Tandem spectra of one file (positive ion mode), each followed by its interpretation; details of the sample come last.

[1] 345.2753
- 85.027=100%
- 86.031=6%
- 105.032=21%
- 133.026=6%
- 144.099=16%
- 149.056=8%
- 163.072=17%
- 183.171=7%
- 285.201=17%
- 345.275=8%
Ranked ion formulas (unconfirmed): C18H37N2O4+ 0.19. Elutes at 5.7 min.

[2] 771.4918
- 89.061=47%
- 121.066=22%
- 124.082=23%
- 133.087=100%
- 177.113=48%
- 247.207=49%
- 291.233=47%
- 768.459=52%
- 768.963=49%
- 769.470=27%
Fragments with one fitting formula: 89.061 C4H9O2+. Possible markers: 89.061 (polyethylene glycol unit). Elutes at 6.9 min.

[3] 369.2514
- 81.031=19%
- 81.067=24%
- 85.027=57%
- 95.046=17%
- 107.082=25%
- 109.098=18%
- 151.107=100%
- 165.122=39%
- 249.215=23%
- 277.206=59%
Fragments with one fitting formula: 165.122 C6H17N2O3+. Ranked ion formulas (unconfirmed): C18H33N4O4+ 0.09. Elutes at 6.4 min.

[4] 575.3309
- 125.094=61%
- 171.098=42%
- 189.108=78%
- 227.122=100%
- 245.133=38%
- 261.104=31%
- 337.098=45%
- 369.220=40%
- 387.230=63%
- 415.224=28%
Unassigned. Elutes at 5.7 min.

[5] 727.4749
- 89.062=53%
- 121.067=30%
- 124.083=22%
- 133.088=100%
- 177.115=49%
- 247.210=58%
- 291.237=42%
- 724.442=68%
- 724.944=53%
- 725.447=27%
Fragments with one fitting formula: 89.062 C4H9O2+. Possible markers: 89.062 (polyethylene glycol unit). Elutes at 6.9 min.

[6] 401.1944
- 105.030=12% (C5H6NaO+)
- 149.055=12%
- 157.098=6%
- 163.070=5%
- 271.062=9% (C13H12NaO5+)
- 275.143=3%
- 289.073=9%
- 345.134=33% (C17H22NaO6+ loss of C4H8)
- 399.298=8%
- 401.193=100% (C21H30NaO6+ (precursor))
Ion formula probably C21H30NaO6+. (p = 0.57). Elutes at 6.4 min.

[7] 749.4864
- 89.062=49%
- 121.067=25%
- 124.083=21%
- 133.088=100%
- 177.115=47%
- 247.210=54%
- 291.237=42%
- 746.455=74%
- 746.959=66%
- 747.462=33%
Fragments with one fitting formula: 89.062 C4H9O2+. Possible markers: 89.062 (polyethylene glycol unit). Elutes at 7.0 min.

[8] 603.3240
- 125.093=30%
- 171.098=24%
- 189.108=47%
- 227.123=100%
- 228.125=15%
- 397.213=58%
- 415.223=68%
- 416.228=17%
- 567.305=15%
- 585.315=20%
Mass differences fit H2O to 585.315, 2 H2O to 567.305. Elutes at 5.8 min.

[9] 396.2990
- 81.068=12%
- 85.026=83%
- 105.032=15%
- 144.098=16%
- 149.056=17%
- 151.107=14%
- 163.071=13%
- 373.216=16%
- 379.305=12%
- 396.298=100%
Unknown. Elutes at 6.3 min.

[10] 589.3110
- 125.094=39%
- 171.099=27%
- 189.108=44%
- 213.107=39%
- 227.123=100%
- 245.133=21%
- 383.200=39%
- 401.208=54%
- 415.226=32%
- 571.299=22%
Mass differences fit H2O to 571.299. Elutes at 5.7 min.

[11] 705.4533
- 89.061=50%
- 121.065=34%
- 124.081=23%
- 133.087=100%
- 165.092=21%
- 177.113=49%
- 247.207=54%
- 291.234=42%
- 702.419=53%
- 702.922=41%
Fragments with one fitting formula: 89.061 C4H9O2+. Possible markers: 89.061 (polyethylene glycol unit). Elutes at 6.9 min.

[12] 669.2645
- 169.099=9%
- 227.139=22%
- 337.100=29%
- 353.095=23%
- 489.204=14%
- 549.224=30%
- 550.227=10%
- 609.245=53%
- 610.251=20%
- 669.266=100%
Mass differences fit C2H4O2 to 609.245, C6H12O6 to 489.204. Elutes at 5.3 min.

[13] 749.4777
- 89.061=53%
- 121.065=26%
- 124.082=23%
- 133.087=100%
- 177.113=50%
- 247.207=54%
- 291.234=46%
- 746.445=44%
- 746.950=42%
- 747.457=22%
Fragments with one fitting formula: 89.061 C4H9O2+. Possible markers: 89.061 (polyethylene glycol unit). Elutes at 6.9 min.

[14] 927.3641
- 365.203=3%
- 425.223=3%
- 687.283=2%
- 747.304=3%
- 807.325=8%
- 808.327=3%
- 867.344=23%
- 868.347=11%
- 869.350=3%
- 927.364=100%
Mass differences fit C2H4O2 to 867.344, C6H12O6 to 747.304. Elutes at 5.9 min.

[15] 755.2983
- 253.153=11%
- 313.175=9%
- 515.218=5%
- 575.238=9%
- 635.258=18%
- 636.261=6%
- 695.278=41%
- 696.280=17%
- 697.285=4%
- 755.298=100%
Mass differences fit C2H4O2 to 695.278, C6H12O6 to 575.238. Elutes at 5.5 min.

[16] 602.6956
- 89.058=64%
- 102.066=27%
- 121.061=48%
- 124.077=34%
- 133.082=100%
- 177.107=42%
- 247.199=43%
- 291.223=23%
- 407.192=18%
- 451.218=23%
Unassigned. Elutes at 6.9 min.

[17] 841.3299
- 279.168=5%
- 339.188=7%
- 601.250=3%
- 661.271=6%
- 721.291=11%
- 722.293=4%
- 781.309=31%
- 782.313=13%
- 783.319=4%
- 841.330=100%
Mass differences fit C2H4O2 to 781.309, C6H12O6 to 661.271. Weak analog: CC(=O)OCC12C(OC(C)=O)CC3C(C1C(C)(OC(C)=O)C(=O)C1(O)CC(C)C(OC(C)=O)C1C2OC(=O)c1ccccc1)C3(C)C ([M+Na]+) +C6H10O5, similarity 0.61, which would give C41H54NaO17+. Elutes at 5.7 min.

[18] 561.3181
- 125.093=72% (C6H14NaO+)
- 157.083=43% (C6H14NaO3+)
- 175.094=42%
- 189.109=87%
- 213.108=71%
- 227.123=100% (C10H20NaO4+)
- 245.133=51%
- 355.204=52% (C24H28NaO+)
- 373.215=65%
- 401.208=48% (C25H30NaO3+)
Ion formula probably C33H46NaO6+. Another ion of the same compound would help confirm this. (p = 0.53). Elutes at 5.5 min.

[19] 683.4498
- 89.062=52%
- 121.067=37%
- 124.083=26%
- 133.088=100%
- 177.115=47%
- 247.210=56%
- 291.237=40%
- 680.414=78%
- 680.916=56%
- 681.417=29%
Fragments with one fitting formula: 89.062 C4H9O2+. Possible markers: 89.062 (polyethylene glycol unit). Elutes at 7.0 min.

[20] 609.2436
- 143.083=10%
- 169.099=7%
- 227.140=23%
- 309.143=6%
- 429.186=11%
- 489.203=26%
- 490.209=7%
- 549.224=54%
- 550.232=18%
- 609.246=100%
Ion C28H42NaO13+, likely [M+Na]+ of C28H42O13; structure open. Elutes at 5.3 min.

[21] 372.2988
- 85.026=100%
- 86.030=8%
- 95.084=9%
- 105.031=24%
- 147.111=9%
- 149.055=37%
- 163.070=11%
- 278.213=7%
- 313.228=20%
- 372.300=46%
Mass differences fit C3H9N to 313.228. Elutes at 6.4 min.

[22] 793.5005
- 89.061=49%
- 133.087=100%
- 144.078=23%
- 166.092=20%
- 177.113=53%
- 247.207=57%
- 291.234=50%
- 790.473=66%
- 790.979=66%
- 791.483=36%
Fragments with one fitting formula: 89.061 C4H9O2+. Possible markers: 89.061 (polyethylene glycol unit). Elutes at 6.9 min.

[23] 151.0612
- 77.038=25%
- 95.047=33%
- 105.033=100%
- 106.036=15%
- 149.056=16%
Ion C6H7N4O+, likely [M+H]+ of C6H6N4O; structure open. A better scan would help confirm this. (p = 0.84). Elutes at 6.0 min.

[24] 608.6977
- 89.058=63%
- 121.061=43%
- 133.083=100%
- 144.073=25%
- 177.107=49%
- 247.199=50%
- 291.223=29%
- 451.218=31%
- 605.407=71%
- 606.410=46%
Unknown. Elutes at 6.9 min.

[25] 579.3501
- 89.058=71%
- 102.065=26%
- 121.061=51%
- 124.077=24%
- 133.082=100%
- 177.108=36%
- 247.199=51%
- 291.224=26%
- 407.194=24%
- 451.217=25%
Unknown. Elutes at 6.9 min.

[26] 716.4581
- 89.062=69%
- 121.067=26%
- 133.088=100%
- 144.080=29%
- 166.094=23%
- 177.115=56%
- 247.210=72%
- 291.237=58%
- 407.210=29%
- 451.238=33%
Fragments with one fitting formula: 89.062 C4H9O2+. Possible markers: 89.062 (polyethylene glycol unit). Elutes at 7.0 min.

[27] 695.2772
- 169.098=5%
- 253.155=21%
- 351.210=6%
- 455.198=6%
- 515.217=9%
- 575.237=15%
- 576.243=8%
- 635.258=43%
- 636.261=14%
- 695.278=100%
Mass differences fit C2H4O2 to 635.258, C6H12O6 to 515.217. Elutes at 5.5 min.

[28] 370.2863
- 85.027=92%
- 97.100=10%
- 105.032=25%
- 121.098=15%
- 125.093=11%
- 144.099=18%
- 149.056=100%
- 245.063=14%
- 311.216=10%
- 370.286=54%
Mass differences fit C3H9N to 311.216. Fragments with one fitting formula: 97.100 C7H13+. Elutes at 6.1 min.

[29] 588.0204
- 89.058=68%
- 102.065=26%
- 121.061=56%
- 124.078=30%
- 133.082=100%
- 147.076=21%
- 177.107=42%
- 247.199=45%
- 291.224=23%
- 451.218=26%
Fragments with one fitting formula: 102.065 C3H8N3O+. Elutes at 6.9 min.

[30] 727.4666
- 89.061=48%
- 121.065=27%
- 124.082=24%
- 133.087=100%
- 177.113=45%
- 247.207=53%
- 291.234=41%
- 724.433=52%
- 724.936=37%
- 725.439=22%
Fragments with one fitting formula: 89.061 C4H9O2+. Possible markers: 89.061 (polyethylene glycol unit). Elutes at 6.9 min.

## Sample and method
Organism: Homo sapiens
Instrument: maXis
Preparation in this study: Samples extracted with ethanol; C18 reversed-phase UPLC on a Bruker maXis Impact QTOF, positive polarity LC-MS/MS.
Material: feces
Method: C18 RP-UPLC maXis Impact positive mode
Clinical group: healthy late preterm infant
Tags: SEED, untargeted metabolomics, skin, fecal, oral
